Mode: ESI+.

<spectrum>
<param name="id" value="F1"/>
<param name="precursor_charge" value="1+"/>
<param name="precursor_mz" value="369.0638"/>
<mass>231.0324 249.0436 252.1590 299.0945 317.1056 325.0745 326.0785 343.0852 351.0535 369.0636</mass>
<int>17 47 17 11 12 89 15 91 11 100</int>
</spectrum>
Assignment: Reads as metal adduct ion. Confidence 0.73. Retention 3.4 min.

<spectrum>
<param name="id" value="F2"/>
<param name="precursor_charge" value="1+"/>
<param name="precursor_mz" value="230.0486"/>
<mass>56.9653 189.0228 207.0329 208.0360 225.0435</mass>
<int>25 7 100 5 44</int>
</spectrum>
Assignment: Reads as siloxane background ion. Confidence 0.95. Retention 3.6 min.

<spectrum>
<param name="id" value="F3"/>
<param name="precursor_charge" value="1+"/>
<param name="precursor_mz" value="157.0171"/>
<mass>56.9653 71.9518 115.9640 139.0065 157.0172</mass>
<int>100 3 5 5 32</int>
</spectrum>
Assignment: Reads as inorganic or metal-containing ion. Confidence 0.80. Retention 3.2 min.

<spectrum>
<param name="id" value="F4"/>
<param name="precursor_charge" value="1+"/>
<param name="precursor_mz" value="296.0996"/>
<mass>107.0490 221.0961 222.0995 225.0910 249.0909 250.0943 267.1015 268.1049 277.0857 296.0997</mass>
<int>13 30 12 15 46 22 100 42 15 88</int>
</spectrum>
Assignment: Ion formula C18H15O4+; adduct and structure open. What was isolated is the M+1 isotope of that ion. Confidence 0.93. Retention 3.4 min.

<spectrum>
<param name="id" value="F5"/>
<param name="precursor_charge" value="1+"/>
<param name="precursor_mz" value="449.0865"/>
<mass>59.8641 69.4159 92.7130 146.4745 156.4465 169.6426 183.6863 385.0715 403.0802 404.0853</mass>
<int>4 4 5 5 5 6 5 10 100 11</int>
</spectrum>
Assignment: Ion C24H17O9+, likely [M+H]+ of C24H16O9; structure open. Confidence 0.98. Retention 3.8 min.
Ranked candidates for C24H16O9 [M+H]+: CC(C(=O)O)c1c(O)cc2c(c1C(=O)O)C1(OC(=O)c3ccccc31)c1ccc(O)cc1O2 (4%); 11-O-Demethyl-6-deoxypradinone I, Cc1cc2c(c(O)c1C(=O)O)-c1c(cc3c(c1O)C(=O)c1cc(O)cc(O)c1C3=O)CC2O (4%); CC(C(=O)O)c1ccc2c(c1C(=O)O)C(=O)OC21c2ccc(O)cc2Oc2cc(O)ccc21 (4%); other (88%)
Peak formulas, by exact mass: 403.0802 = C23H15O7+; 385.0715 = C23H13O6+

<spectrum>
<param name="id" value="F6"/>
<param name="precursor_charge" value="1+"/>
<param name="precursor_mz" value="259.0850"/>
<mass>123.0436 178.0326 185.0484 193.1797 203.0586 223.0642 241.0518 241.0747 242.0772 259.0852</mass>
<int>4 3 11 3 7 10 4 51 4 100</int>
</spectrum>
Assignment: Reads as metal adduct ion. Confidence 0.90. Retention 3.7 min.

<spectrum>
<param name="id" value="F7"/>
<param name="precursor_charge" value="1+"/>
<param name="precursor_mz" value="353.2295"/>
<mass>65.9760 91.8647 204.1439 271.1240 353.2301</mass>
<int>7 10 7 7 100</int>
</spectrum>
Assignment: Ion formula probably C18H34NaO5+. This scan alone may not settle the call. Retention 3.7 min.

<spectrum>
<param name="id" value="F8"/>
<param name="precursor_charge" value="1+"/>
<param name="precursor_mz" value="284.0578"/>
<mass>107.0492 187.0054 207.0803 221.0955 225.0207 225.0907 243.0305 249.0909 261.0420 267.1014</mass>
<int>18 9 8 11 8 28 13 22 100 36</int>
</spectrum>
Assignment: Low-mass fragments fit 107.0492 C7H7O+. Retention 3.2 min.

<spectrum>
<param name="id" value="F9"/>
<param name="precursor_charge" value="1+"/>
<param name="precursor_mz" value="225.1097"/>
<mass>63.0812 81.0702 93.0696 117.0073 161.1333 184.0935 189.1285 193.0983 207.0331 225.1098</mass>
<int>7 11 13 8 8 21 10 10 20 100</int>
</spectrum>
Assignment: Ion formula probably C10H18NaO4+. This scan alone may not settle the call. Retention 3.6 min.

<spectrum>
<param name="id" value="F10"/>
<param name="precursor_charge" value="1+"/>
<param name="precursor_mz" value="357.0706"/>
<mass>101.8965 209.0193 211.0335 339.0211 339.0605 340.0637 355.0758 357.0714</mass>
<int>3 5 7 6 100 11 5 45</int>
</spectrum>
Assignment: Losses from the precursor: H2O to 339.0605. Tentative formulas, best first: C17H13N2O7+ (score 0.25, explains 47%). Retention 3.4 min.

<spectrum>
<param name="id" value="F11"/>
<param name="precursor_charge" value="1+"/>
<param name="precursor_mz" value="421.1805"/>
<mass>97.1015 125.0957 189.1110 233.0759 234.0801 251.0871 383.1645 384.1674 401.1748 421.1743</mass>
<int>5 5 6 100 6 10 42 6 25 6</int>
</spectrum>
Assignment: Losses from the precursor: HF to 401.1748. Low-mass fragments fit 125.0957 C8H13O+. Retention 3.2 min.

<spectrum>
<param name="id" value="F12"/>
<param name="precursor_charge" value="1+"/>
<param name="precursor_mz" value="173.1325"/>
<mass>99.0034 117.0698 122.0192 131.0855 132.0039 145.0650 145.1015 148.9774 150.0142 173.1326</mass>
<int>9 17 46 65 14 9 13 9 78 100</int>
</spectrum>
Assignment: Ion formula C13H17+; adduct and structure open. Retention 3.9 min.

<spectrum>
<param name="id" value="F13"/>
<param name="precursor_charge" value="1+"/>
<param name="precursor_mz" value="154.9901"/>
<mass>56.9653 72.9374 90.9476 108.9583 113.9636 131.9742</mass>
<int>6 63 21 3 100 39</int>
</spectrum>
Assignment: Reads as inorganic or metal-containing ion. Confidence 0.80. Retention 3.5 min.

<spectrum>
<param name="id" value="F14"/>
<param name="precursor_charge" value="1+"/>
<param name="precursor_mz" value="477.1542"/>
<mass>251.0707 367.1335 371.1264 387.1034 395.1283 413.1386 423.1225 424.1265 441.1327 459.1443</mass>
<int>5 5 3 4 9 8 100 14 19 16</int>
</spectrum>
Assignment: Ion C27H25O8+, likely [M+H]+ of C27H24O8; structure open. Confidence 0.90. Retention 3.6 min.
Peak formulas, by exact mass: 459.1443 = C27H23O7+; 441.1327 = C27H21O6+; 423.1225 = C27H19O5+; 413.1386 = C26H21O5+; 395.1283 = C26H19O4+; 367.1335 = C25H19O3+; 251.0707 = C16H11O3+

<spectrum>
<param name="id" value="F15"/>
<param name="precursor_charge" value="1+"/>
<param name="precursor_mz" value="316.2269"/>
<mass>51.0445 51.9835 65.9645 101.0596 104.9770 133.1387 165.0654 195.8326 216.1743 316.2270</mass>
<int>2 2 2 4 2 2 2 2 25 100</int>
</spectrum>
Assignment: Ion C20H30NO2+, likely [M+H]+ of C20H29NO2; structure open. Confidence 0.73. Retention 3.8 min.
Peak formulas, by exact mass: 316.2270 = precursor; 216.1743 = C15H22N+; 101.0596 = C5H9O2+

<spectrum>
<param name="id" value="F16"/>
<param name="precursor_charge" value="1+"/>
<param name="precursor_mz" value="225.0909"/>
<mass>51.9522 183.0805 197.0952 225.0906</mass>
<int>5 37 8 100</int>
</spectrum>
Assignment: Ion C15H13O2+, likely [M+H]+ of C15H12O2; structure open. Confidence 0.88. Retention 3.3 min.
Ranked candidates: 3-(4-phenoxyphenyl)propanoic acid, O=C(O)CCc1ccc(Oc2ccccc2)cc1 as [M+H-H2O]+ (6%); (2-phenylcyclohepta-1,3-dien-6-yn-1-yl) acetate, CC(=O)OC1=C(c2ccccc2)C=CCC#C1 as [M+H]+ (3%); 6-(4-hydroxyphenyl)-2,3-dihydroinden-1-one, O=C1CCc2ccc(-c3ccc(O)cc3)cc21 as [M+H]+ (3%); other (88%)
Peak formulas, by exact mass: 225.0906 = precursor; 197.0952 = C14H13O+; 183.0805 = C13H11O+

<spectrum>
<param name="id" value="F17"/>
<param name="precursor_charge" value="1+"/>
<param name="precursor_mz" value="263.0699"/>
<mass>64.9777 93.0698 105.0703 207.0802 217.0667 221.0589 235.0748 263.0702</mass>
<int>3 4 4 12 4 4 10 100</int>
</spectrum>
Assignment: Ion formula probably C17H11O3+. Confidence 0.74. Retention 3.7 min.
Peak formulas, by exact mass: 263.0702 = precursor; 235.0748 = C16H11O2+; 221.0589 = C15H9O2+; 207.0802 = C15H11O+

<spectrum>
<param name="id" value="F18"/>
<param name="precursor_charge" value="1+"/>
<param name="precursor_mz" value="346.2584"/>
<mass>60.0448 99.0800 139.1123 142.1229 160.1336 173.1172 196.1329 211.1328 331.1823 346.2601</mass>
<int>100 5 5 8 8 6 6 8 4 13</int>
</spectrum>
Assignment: Ion formula probably C18H36NO5+. This scan alone may not settle the call. Confidence 0.75. Retention 3.7 min.
Peak formulas, by exact mass: 346.2601 = precursor; 173.1172 = C9H17O3+; 160.1336 = C8H18NO2+; 142.1229 = C8H16NO+; 139.1123 = C9H15O+; 99.0800 = C6H11O+; 60.0448 = C2H6NO+

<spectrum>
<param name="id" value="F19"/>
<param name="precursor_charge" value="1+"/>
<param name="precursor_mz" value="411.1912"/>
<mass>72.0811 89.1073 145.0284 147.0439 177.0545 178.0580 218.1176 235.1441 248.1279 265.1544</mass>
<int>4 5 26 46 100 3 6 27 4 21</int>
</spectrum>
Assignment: Likely COc1cc(C=CC(=O)NCCCCNC(=O)C=Cc2ccc(O)cc2)ccc1O (C23H26N2O5, [M+H]+). Class: Cinnamic acids and derivatives. Confidence 0.72. Retention 3.6 min.
Ranked candidates for C23H26N2O5 [M+H]+: COc1cc(C=CC(=O)NCCCCNC(=O)C=Cc2ccc(O)cc2)ccc1O (72%); Coumaroyl feruloylputrescine, COc1cc(C=CC(=O)N(CCCCN)C(=O)C=Cc2ccc(O)cc2)ccc1O (4%); other (24%)
Peak formulas, by exact mass: 265.1544 = C14H21N2O3+; 248.1279 = C14H18NO3+; 235.1441 = C13H19N2O2+; 218.1176 = C13H16NO2+; 177.0545 = C10H9O3+ feruloyl acylium; 147.0439 = C9H7O2+ coumaroyl acylium; 145.0284 = C9H5O2+; 89.1073 = C4H13N2+; 72.0811 = C4H10N+

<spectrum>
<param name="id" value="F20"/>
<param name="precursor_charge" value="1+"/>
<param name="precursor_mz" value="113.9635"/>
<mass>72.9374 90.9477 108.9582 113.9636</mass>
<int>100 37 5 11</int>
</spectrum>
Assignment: Probably not a sample metabolite as such: iron adduct ion, FeC2H4NO+. Confidence 0.97. Retention 3.9 min.

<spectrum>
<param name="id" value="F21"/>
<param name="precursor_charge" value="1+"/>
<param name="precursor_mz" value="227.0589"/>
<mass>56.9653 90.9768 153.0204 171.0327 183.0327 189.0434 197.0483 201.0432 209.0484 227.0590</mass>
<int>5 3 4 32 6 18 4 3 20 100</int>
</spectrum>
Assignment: Reads as metal adduct ion. Confidence 0.97. Retention 3.2 min.

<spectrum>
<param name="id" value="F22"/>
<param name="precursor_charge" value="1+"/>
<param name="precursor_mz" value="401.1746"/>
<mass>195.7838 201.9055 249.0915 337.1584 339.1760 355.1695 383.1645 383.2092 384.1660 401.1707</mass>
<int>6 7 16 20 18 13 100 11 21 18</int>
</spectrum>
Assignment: Losses from the precursor: H2O to 383.1645, CH2O2 to 355.1695, CH2O2 + H2O to 337.1584. Tentative formulas, best first: C26H25O4+ (score 0.94, explains 50%). Under C26H25O4+: fragment formulas: 383.1645 C26H23O3+, 355.1695 C25H23O2+, 337.1584 C25H21O+, 249.0915 C17H13O2+. Retention 3.2 min.

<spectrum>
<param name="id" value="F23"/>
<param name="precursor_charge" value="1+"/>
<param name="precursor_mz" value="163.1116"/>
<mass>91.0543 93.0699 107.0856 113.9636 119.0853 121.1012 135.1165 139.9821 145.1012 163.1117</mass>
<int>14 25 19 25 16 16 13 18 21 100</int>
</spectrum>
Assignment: Ion formula C11H15O+; adduct and structure open. Confidence 1.00. Retention 3.5 min.
Peak formulas, by exact mass: 163.1117 = precursor; 145.1012 = C11H13+; 135.1165 = C10H15+; 121.1012 = C9H13+; 119.0853 = C9H11+; 107.0856 = C8H11+; 93.0699 = C7H9+; 91.0543 = C7H7+

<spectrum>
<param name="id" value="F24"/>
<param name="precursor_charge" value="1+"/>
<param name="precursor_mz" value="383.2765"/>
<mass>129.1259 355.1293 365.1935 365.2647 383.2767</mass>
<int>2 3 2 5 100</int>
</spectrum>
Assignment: Ion formula probably C20H40NaO5+. This scan alone may not settle the call. Retention 3.6 min.

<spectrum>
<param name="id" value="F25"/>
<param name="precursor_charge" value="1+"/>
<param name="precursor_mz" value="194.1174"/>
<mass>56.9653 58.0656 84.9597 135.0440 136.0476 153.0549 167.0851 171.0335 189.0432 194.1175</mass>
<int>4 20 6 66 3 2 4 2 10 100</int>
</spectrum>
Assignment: Ion formula C11H16NO2+; adduct and structure open. This scan alone may not settle the call. Confidence 0.98. Retention 3.6 min.
Ranked candidates for C11H16NO2 [M]+: (4-carboxyphenyl)methyl-trimethylazanium, C[N+](C)(C)Cc1ccc(C(=O)O)cc1 (30%); (3-carboxyphenyl)methyl-trimethylazanium, C[N+](C)(C)Cc1cccc(C(=O)O)c1 (11%); other (59%)
Peak formulas, by exact mass: 194.1175 = precursor; 135.0440 = C8H7O2+; 58.0656 = C3H8N+

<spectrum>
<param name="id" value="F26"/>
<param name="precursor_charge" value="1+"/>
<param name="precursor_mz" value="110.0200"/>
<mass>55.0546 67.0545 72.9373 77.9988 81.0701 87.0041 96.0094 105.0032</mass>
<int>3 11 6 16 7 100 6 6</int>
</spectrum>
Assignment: Probably not a sample metabolite as such: magnesium adduct ion, MgC2H4N3O+. This scan alone may not settle the call. Confidence 0.90. Retention 3.8 min.

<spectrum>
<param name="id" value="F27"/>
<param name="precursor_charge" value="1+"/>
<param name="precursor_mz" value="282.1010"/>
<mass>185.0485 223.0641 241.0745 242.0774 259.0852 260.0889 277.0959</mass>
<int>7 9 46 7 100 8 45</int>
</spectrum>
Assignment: Reads as metal adduct ion. Confidence 0.75. Retention 3.7 min.

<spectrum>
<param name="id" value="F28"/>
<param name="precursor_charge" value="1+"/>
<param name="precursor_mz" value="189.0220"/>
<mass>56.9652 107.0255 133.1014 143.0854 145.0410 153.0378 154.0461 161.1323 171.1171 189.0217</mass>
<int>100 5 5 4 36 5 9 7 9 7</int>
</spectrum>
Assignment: No annotation. Retention 3.6 min.

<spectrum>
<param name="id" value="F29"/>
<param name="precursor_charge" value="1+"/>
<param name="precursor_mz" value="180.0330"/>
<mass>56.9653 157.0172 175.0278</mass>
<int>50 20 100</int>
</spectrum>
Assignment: Probably not a sample metabolite as such: calcium adduct ion, CaC7H10NO2+. Confidence 0.60. Retention 3.2 min.

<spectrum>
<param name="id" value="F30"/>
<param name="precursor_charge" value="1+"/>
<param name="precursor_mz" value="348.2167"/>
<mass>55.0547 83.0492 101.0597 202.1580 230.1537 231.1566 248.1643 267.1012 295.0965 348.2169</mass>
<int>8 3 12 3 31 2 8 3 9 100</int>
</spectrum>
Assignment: Ion formula probably C20H30NO4+. Confidence 0.89. Retention 3.5 min.
Ranked candidates for C20H30NO4 [M]+: O=C(O)CCCCCCCC=Cc1cccc[n+]1CCCCC(=O)O (in silico) (13%); O=C(O)CCCCCCCC=Cc1ccc[n+](CCCCC(=O)O)c1 (in silico) (4%); other (83%)
Peak formulas, by exact mass: 348.2169 = precursor; 248.1643 = C15H22NO2+; 230.1537 = C15H20NO+; 202.1580 = C14H20N+; 101.0597 = C5H9O2+; 83.0492 = C5H7O+; 55.0547 = C4H7+

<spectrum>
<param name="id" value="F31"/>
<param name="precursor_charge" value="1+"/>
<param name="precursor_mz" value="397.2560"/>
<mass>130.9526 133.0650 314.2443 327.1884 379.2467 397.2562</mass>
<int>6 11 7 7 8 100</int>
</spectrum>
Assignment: Ion formula probably C20H38NaO6+. This scan alone may not settle the call. Retention 3.8 min.

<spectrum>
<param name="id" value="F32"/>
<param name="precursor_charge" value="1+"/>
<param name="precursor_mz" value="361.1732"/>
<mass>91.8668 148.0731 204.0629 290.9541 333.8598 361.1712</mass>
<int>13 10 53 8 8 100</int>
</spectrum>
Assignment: Ion formula probably C17H26N2NaO5+. Confidence 0.69. Retention 3.4 min.
Peak formulas, by exact mass: 361.1712 = precursor; 204.0629 = C9H11NNaO3+; 148.0731 = C7H11NNaO+

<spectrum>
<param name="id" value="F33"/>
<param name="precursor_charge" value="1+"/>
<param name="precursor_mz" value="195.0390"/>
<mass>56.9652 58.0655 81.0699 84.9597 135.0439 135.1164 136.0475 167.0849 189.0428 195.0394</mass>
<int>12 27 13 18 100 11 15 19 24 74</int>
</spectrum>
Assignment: Unassigned. Retention 3.6 min.

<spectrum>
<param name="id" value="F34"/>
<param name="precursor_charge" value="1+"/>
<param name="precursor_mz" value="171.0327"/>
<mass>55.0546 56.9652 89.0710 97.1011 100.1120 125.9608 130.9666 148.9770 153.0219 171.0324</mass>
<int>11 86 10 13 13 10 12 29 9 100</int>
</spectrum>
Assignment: Losses from the precursor: H2O to 153.0219. Low-mass fragments fit 55.0546 C4H7+. Retention 3.7 min.

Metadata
Organism listed for the study: Rhinoceros
Mass spectrometer: Q Exactive
Study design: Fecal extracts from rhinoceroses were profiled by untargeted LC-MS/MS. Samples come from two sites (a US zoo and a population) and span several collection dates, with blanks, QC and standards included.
Sample: method: C18 reverse phase, positive ESI, Q Exactive
Data set: SD Zoo - Rhino fecal samples 2019
Accession: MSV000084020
